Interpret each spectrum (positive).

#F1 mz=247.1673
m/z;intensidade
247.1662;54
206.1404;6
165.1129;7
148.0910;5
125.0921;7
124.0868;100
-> Tentative composition C12H19N6+. A better scan would help confirm this. Estimated probability 0.72. Observed at 10.0 min.

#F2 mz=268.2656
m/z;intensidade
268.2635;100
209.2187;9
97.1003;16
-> Tentative composition C17H34NO+. A better scan would help confirm this. Estimated probability 0.68. Observed at 9.5 min.

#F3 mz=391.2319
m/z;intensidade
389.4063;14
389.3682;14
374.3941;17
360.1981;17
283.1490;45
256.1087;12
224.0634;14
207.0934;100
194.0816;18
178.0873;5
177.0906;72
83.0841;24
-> Composition C15H31N6O6+; not identified further. A better scan would help confirm this. Observed at 9.6 min.

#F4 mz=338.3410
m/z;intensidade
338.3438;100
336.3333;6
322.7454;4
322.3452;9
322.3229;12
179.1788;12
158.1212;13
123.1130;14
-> Composition C22H44NO+; not identified further. A better scan would help confirm this. Observed at 9.7 min.

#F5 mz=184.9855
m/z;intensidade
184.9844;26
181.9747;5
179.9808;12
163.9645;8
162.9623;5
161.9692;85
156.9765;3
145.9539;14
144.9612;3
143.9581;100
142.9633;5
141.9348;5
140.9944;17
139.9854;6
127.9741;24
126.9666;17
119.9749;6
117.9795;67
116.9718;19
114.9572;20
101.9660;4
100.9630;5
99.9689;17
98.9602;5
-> Likely inorganic or metal-containing ion. Estimated probability 0.80. Observed at 10.0 min.

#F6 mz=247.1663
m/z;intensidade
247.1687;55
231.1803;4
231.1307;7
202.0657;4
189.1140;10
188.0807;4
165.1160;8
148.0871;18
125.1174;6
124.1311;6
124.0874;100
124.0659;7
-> Possibly a dimer of the ion at 124.0874. No confident formula. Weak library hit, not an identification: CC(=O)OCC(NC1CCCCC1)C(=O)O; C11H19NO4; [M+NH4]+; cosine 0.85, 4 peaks. Observed at 10.0 min.

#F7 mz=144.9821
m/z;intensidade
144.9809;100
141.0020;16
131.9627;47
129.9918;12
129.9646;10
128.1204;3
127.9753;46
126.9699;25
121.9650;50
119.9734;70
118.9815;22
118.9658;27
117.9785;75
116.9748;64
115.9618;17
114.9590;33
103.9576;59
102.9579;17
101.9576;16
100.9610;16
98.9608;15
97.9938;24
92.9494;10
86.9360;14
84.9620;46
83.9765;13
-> Tentative composition C2H7ClO3P+. A better scan would help confirm this. Some main peaks are unassigned, so the spectrum may be mixed. Observed at 10.0 min.

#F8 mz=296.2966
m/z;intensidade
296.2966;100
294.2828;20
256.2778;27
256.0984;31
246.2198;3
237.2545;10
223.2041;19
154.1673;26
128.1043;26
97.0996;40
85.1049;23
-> Tentative composition C19H38NO+. A better scan would help confirm this. Observed at 9.6 min.

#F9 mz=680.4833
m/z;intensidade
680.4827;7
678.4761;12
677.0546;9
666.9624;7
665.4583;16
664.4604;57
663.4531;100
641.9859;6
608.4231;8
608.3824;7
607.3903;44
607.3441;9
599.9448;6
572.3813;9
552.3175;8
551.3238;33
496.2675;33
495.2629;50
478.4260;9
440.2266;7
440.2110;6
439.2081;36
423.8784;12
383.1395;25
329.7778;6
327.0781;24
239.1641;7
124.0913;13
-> Precursor loses NH3 to 663.4531. Tentatively Tris(2,4-di-tert-butylphenyl)phosphate, CC(C)(C)c1ccc(OP(=O)(Oc2ccc(C(C)(C)C)cc2C(C)(C)C)Oc2ccc(C(C)(C)C)cc2C(C)(C)C)c(C(C)(C)C)c1 (C42H63O4P, [M+NH4]+). A better scan would help confirm this. Estimated probability 0.59. Observed at 9.9 min.
Candidates for C42H63O4P [M+NH4]+, with the chance of each: Tris(2,4-di-tert-butylphenyl)phosphate, CC(C)(C)c1ccc(OP(=O)(Oc2ccc(C(C)(C)C)cc2C(C)(C)C)Oc2ccc(C(C)(C)C)cc2C(C)(C)C)c(C(C)(C)C)c1 (59%) | not listed (41%)

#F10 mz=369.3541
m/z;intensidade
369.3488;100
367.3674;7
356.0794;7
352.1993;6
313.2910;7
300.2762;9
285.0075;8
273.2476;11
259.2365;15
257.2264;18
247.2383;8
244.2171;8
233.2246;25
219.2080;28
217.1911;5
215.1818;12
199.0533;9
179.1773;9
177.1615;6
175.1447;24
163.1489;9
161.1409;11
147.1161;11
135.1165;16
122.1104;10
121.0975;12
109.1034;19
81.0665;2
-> Precursor loses C4H8 to 313.2910. Composition C27H45+; not identified further. A better scan would help confirm this. Observed at 9.6 min.

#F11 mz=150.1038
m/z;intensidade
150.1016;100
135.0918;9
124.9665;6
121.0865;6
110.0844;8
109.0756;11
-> Tentative composition C8H12N3+. A better scan would help confirm this. Observed at 9.9 min.

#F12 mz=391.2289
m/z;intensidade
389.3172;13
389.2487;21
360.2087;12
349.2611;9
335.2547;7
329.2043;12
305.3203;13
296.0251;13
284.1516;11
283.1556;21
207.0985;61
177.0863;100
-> Likely Hexa(methoxymethyl)melamine, COCN(COC)c1nc(N(COC)COC)nc(N(COC)COC)n1 (C15H30N6O6, [M+H]+). A better scan would help confirm this. Estimated probability 0.77. Observed at 9.5 min.
Candidates for C15H30N6O6 [M+H]+, with the chance of each: Hexa(methoxymethyl)melamine, COCN(COC)c1nc(N(COC)COC)nc(N(COC)COC)n1 (77%) | not listed (23%)

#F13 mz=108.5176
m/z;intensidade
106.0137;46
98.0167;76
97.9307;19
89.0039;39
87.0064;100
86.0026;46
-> Likely inorganic or metal-containing ion. A better scan would help confirm this. Estimated probability 0.76. Observed at 10.0 min.

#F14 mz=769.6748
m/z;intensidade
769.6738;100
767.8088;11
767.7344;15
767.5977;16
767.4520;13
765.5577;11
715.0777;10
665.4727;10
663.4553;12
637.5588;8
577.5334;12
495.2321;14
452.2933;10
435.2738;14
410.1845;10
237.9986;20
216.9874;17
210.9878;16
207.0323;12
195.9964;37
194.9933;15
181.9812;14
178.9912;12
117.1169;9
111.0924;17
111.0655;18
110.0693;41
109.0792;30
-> Fragments with one fitting formula: 111.0924 C6H11N2+, 111.0655 C4H7N4+. No confident formula. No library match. Observed at 9.9 min.

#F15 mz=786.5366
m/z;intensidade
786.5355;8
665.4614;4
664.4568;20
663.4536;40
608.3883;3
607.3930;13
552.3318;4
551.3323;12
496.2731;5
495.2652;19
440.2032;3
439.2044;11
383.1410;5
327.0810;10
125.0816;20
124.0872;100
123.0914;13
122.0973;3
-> Fragments with one fitting formula: 125.0816 C5H9N4+, 123.0914 C7H11N2+. No confident formula. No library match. Observed at 9.9 min.

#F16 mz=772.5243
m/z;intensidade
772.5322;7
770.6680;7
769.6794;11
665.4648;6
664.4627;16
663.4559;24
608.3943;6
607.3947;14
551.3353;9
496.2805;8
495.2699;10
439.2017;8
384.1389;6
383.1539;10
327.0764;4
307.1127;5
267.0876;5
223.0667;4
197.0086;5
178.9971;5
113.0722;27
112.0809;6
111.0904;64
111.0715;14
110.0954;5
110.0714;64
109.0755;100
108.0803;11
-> Fragments with one fitting formula: 109.0755 C6H9N2+, 108.0803 C7H10N+. No confident formula. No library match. Observed at 9.9 min.

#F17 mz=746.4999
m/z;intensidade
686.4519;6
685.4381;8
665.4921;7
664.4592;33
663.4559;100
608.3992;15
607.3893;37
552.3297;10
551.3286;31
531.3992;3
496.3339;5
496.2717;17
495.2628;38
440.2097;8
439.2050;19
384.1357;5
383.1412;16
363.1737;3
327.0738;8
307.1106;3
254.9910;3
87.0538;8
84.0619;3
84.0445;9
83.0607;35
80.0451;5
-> Fragments with one fitting formula: 84.0445 C4H6NO+, 83.0607 C4H7N2+. No confident formula. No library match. Observed at 9.9 min.

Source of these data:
Source: Homo sapiens
Mass spectrometer: maXis
Clinical group: healthy, caries free
Method: C18 reverse phase, ESI positive, maXis
Dentition stage: Mixed
Extract: methanol-water (4:1)
Material: saliva
Data set: Children Saliva
